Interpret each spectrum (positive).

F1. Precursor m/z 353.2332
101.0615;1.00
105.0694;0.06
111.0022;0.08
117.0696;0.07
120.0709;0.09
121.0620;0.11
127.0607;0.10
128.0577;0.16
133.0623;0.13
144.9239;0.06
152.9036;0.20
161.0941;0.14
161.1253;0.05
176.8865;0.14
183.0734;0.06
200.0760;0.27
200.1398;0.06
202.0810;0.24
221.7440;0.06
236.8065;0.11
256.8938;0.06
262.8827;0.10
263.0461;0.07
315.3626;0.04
Tentative composition C20H33O5+. Much of the strong signal is not assigned to this ion. RT = 18.1 min

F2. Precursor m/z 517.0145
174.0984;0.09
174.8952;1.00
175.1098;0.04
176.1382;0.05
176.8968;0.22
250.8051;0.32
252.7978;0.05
Likely inorganic or metal-containing ion. RT = 2.2 min

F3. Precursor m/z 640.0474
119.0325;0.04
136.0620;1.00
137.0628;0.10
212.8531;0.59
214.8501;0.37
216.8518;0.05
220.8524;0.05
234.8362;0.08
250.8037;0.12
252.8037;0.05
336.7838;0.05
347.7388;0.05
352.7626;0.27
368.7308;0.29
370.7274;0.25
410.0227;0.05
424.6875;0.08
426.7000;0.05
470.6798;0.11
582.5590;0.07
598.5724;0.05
Likely formula C15H24N5O17P3 ([M+H]+, ion C15H25N5O17P3+). Much of the strong signal is not assigned to this ion. RT = 1.7 min

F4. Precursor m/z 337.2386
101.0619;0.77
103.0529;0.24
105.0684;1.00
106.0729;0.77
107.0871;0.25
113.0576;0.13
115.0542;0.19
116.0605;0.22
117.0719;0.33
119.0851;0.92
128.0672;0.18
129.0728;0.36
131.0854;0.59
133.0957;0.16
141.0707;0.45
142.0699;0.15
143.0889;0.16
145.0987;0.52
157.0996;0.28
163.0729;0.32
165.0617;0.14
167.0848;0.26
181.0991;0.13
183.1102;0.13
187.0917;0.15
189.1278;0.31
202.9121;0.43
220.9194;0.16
Tentative composition C20H33O4+. Much of the strong signal is not assigned to this ion. RT = 32.3 min

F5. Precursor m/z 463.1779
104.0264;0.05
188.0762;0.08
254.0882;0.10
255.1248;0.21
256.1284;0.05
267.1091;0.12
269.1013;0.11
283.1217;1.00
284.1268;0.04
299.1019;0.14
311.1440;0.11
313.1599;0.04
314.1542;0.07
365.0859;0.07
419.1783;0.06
Tentative composition C20H27N6O5S+. A better scan would help confirm this. RT = 21.1 min.
Ranked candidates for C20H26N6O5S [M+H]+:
- CCCc1nc(C)c2c(=O)[nH]c(-c3cc(S(=O)(=O)NCCNC=O)ccc3OCC)nn12 (in silico): 0.11
- other: 0.89
Fragment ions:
- 267.1091 C11H15N4O4+ (C9H12N2OS lost)
- 299.1019 C14H13N5O3+•
- 311.1440 C15H23N2O3S+ (C5H4N4O2 lost)
- 314.1542 C14H24N3O3S+ (C6H3N3O2 lost)

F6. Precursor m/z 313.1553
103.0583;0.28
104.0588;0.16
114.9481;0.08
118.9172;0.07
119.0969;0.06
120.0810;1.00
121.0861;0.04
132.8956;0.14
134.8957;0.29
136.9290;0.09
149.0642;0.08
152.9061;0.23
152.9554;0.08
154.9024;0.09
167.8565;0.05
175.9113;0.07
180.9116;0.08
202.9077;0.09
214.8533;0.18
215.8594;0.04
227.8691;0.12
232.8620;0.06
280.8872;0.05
Tentatively Phe-Phe, NC(Cc1ccccc1)C(=O)NC(Cc1ccccc1)C(=O)O or a related isomer (C18H20N2O3, [M+H]+). Much of the strong signal is not assigned to this ion. RT = 4.8 min

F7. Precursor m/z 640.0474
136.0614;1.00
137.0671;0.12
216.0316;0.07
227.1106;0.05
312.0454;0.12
Tentatively Nc1ncnc2c1ncn2C1OC(COP(=O)(O)OP(=O)(O)OCC(O)C(O)C(O)C=O)C(O)C1OP(=O)(O)O or a related isomer (C15H24N5O17P3, [M+H]+). RT = 13.5 min.
Ranked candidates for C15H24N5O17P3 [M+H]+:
- Nc1ncnc2c1ncn2C1OC(COP(=O)(O)OP(=O)(O)OCC(O)C(O)C(O)C=O)C(O)C1OP(=O)(O)O: 0.06
- Nc1ncnc2c1ncn2C1OC(COP(=O)(O)OP(=O)(O)OCC2OC(O)C(O)C2O)C(O)C1OP(=O)(O)O: 0.05
- ADP-ribose 2'-phosphate, Nc1ncnc2c1ncn2C1OC(COP(=O)(O)OP(=O)(O)OC2OC(CO)C(O)C2O)C(O)C1OP(=O)(O)O: 0.03
- other: 0.86

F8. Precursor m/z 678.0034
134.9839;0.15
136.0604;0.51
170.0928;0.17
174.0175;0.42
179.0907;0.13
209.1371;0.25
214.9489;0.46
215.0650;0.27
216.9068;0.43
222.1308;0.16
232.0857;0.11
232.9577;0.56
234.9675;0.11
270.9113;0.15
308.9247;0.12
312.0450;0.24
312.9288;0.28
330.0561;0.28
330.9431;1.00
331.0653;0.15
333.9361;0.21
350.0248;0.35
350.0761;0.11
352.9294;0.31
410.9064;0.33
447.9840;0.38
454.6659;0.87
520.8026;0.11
Tentative composition C15H24KN5O17P3+. RT = 3.2 min.
Ranked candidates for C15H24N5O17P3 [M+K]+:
- ADP-ribose 2'-phosphate, Nc1ncnc2c1ncn2C1OC(COP(=O)(O)OP(=O)(O)OC2OC(CO)C(O)C2O)C(O)C1OP(=O)(O)O: 0.18
- ADP-ribose 1''-phosphate, Nc1ncnc2c1ncn2C1OC(COP(=O)(O)OP(=O)(O)OCC2OC(OP(=O)(O)O)C(O)C2O)C(O)C1O: 0.03
- other: 0.79
Fragment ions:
- 136.0604 C4H10NO4+
- 170.0928 C7H12N3O2+

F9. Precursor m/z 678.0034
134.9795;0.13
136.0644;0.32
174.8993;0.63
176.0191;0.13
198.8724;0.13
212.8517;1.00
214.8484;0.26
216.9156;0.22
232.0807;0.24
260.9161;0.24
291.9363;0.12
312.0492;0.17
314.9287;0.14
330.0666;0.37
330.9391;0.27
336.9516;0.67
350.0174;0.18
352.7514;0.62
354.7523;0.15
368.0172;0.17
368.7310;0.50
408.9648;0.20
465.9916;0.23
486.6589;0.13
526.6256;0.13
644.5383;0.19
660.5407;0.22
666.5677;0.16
Tentative composition C15H24KN5O17P3+. Another ion of the same compound would help confirm this. RT = 1.7 min.
Fragment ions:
- 314.9287 CH10KO12P2+
- 330.9391 C5H10KO10P2+

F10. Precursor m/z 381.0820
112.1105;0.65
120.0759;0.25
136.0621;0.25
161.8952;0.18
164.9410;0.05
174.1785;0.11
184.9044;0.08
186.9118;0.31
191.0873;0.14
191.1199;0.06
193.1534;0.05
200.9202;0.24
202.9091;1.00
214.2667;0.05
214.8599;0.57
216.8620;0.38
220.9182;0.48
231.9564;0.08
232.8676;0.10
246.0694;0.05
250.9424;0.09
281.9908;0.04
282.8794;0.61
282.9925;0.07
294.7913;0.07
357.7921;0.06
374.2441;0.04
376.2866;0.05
Likely inorganic or metal-containing ion. RT = 3.0 min

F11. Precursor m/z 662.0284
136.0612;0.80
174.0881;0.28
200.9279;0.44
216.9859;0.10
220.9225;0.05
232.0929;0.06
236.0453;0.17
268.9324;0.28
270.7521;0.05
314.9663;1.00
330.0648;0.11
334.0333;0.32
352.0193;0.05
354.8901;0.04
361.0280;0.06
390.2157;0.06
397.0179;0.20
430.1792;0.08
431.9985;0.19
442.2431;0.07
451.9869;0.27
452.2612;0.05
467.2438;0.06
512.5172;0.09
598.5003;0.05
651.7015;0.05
Tentative composition C15H24N5NaO17P3+. RT = 6.6 min.
Ranked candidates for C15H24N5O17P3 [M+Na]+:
- ADP-ribose 2'-phosphate, Nc1ncnc2c1ncn2C1OC(COP(=O)(O)OP(=O)(O)OC2OC(CO)C(O)C2O)C(O)C1OP(=O)(O)O: 0.13
- ADP-ribose 1''-phosphate, Nc1ncnc2c1ncn2C1OC(COP(=O)(O)OP(=O)(O)OCC2OC(OP(=O)(O)O)C(O)C2O)C(O)C1O: 0.09
- Nc1ncnc2c1ncn2C1OC(COP(=O)(O)OP(=O)(O)OCC2OC(O)C(O)C2O)C(O)C1OP(=O)(O)O: 0.07
- Nc1ncnc2c1ncn2C1OC(COP(=O)(O)OP(=O)(O)OCC(O)C(O)C(O)C=O)C(O)C1OP(=O)(O)O: 0.04
- Nc1ncnc2c1ncn2C1OC(COP(=O)(OCC(O)C(O)C(O)C=O)OP(=O)(O)O)C(O)C1OP(=O)(O)O: 0.03
- other: 0.64
Fragment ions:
- 136.0612 C4H10NO4+
- 361.0280 C10H9N4O11+

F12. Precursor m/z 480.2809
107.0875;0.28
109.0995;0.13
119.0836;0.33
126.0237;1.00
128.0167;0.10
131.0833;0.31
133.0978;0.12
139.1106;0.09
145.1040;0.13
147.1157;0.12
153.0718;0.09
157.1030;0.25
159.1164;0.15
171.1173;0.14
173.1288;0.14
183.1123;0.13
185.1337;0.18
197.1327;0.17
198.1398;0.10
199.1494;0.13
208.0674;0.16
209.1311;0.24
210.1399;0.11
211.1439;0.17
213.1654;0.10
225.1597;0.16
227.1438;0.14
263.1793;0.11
Tentative composition C26H42NO5S+. Much of the strong signal is not assigned to this ion. RT = 27.1 min

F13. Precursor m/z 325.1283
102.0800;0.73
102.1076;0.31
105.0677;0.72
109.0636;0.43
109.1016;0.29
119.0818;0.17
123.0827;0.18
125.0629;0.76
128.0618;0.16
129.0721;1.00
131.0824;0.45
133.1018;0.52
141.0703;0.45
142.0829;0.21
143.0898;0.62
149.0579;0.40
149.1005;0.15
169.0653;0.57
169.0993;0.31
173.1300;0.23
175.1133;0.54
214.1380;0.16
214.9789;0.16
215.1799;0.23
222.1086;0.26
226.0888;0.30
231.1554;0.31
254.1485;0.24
Tentative composition C16H21O7+. Much of the strong signal is not assigned to this ion. RT = 33.9 min

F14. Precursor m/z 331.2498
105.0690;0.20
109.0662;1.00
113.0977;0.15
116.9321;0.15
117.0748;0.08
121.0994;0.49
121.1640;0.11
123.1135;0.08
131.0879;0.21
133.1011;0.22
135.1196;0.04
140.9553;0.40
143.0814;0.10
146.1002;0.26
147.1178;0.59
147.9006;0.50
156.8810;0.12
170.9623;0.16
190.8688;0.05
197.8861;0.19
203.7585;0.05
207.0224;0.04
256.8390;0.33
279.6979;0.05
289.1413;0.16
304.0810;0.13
Tentative composition C18H35O5+. A better scan would help confirm this. Much of the strong signal is not assigned to this ion. RT = 25.6 min

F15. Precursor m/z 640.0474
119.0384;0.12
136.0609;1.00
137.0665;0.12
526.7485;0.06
Likely formula C15H24N5O17P3 ([M+H]+, ion C15H25N5O17P3+). A better scan would help confirm this. RT = 11.5 min.
Fragment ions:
- 136.0609 C4H10NO4+

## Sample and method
Listed for the study as a whole: mouse, rat, dog, Homo sapiens
MS platform: 6530 QTOF
This injection: material: liver microsomes; time: 4 hours
Dataset: sildenafil 5 species in vitro 4 hours data.
